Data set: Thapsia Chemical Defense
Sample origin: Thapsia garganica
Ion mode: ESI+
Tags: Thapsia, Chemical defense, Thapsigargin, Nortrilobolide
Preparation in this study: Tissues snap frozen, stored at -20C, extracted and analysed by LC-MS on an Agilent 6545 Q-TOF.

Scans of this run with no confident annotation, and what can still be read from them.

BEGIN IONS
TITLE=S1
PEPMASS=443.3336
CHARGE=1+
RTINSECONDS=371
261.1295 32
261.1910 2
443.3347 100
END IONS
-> Ion formula probably C23H48NaO6+. Likely class: Organooxygen compounds.
Chance of each structure for C23H48O6 [M+Na]+: 2-[2-[2-[2-(2-tridecoxyethoxy)ethoxy]ethoxy]ethoxy]ethanol, CCCCCCCCCCCCCOCCOCCOCCOCCOCCO (28%); CCCCCCCCCC(CCC)OCCOCCOCCOCCOCCO (5%); CC(C)CCCCCCCCCCOCCOCCOCCOCCOCCO (5%); other (62%)

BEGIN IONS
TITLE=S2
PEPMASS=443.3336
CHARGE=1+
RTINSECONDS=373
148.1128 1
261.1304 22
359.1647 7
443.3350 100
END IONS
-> Ion formula probably C23H48NaO6+. Likely class: Organooxygen compounds.
Chance of each structure for C23H48O6 [M+Na]+: 2-[2-[2-[2-(2-tridecoxyethoxy)ethoxy]ethoxy]ethoxy]ethanol, CCCCCCCCCCCCCOCCOCCOCCOCCOCCO (28%); CC(C)CCCCCCCCCCOCCOCCOCCOCCOCCO (4%); other (68%)

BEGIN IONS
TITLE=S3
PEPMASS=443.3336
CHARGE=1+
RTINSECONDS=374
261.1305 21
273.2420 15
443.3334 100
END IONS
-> Ion formula probably C23H48NaO6+. This scan alone may not settle the call.
Chance of each structure for C23H48O6 [M+Na]+: 2-[2-[2-[2-(2-tridecoxyethoxy)ethoxy]ethoxy]ethoxy]ethanol, CCCCCCCCCCCCCOCCOCCOCCOCCOCCO (20%); CCCCCCCCCC(CCC)OCCOCCOCCOCCOCCO (4%); CC(C)CCCCCCCCCCOCCOCCOCCOCCOCCO (4%); other (72%)

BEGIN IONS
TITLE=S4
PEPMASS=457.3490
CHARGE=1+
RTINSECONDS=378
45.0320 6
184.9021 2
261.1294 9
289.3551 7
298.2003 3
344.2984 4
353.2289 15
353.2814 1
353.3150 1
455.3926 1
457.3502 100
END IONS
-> Ion formula probably C24H50NaO6+. This scan alone may not settle the call.

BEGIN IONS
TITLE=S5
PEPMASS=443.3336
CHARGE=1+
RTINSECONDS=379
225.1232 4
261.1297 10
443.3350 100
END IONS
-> Ion formula probably C23H48NaO6+. This scan alone may not settle the call.
Chance of each structure for C23H48O6 [M+Na]+: 2-[2-[2-[2-(2-tridecoxyethoxy)ethoxy]ethoxy]ethoxy]ethanol, CCCCCCCCCCCCCOCCOCCOCCOCCOCCO (21%); CC(C)CCCCCCCCCCOCCOCCOCCOCCOCCO (4%); CC(C)CC(C)CCCC(C)CCOCCOCCOCCOCCOCCO (3%); other (72%)

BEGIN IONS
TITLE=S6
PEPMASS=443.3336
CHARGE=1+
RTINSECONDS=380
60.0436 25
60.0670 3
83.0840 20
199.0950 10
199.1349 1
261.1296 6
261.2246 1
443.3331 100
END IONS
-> Ion formula probably C23H48NaO6+. This scan alone may not settle the call.

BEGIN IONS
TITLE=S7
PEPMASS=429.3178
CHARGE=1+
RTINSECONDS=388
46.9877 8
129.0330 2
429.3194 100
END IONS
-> Ion formula probably C22H46NaO6+. This scan alone may not settle the call.

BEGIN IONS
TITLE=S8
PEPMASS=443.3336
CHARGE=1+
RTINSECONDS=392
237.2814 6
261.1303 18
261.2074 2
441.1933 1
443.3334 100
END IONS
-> Ion formula probably C23H48NaO6+. Likely class: Organooxygen compounds.
Chance of each structure for C23H48O6 [M+Na]+: 2-[2-[2-[2-(2-tridecoxyethoxy)ethoxy]ethoxy]ethoxy]ethanol, CCCCCCCCCCCCCOCCOCCOCCOCCOCCO (28%); CC(C)CCCCCCCCCCOCCOCCOCCOCCOCCO (4%); other (68%)

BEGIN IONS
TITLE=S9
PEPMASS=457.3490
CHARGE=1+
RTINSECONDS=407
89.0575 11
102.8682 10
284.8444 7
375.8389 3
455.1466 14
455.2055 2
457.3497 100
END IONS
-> Ion formula probably C24H50NaO6+. This scan alone may not settle the call.

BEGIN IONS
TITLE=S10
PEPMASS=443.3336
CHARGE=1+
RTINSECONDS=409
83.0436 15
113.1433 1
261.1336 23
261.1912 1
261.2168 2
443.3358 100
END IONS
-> The ion is C23H48NaO6+. This scan alone may not settle the call.

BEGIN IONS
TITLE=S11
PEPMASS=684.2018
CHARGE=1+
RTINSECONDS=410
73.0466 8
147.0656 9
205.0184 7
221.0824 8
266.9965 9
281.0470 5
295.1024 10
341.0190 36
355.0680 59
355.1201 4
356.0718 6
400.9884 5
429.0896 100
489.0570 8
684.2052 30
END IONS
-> Likely siloxane background ion.

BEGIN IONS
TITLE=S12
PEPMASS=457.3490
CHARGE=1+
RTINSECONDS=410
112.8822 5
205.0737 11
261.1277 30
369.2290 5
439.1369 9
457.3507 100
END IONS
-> Ion formula probably C24H50NaO6+. This scan alone may not settle the call.

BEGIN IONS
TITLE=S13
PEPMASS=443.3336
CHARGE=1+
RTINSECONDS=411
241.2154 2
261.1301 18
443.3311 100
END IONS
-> The ion is C23H48NaO6+. This scan alone may not settle the call.
Chance of each structure for C23H48O6 [M+Na]+: 2-[2-[2-[2-(2-tridecoxyethoxy)ethoxy]ethoxy]ethoxy]ethanol, CCCCCCCCCCCCCOCCOCCOCCOCCOCCO (12%); CCCCCCCCC(CCCC)OCCOCCOCCOCCOCCO (7%); CCCCCCCC(CCCCC)OCCOCCOCCOCCOCCO (5%); CC(C)CCCCCCCCCCOCCOCCOCCOCCOCCO (4%); CCCCCCCCCC(CCC)OCCOCCOCCOCCOCCO (3%); other (69%)

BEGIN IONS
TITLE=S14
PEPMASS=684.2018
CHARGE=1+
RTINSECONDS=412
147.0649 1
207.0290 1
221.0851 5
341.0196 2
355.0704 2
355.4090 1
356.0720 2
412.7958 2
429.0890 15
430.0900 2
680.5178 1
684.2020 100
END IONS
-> Likely siloxane background ion.

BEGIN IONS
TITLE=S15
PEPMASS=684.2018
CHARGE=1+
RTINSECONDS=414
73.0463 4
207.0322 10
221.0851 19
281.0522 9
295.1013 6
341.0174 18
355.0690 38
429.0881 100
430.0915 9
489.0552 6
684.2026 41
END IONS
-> Likely siloxane background ion.
